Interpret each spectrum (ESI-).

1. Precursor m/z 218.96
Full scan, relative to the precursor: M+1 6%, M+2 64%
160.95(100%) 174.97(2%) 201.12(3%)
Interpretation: Composition C8H5Cl2O3-; not identified further. This scan alone may not settle the call. RT 1306 s. CE 35.

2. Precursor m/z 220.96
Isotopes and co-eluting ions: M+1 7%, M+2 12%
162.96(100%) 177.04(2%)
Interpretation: Composition C8H5Cl2O3-; not identified further. The selected precursor is its M+2 isotope peak. RT 1307 s. CE 35.

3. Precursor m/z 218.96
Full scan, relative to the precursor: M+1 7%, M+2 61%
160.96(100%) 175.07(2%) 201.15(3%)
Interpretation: Composition C8H5Cl2O3-; not identified further. This scan alone may not settle the call. RT 1308 s. CE 35.

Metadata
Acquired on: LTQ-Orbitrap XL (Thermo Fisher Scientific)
Sample metadata: a blank or control run
Dataset: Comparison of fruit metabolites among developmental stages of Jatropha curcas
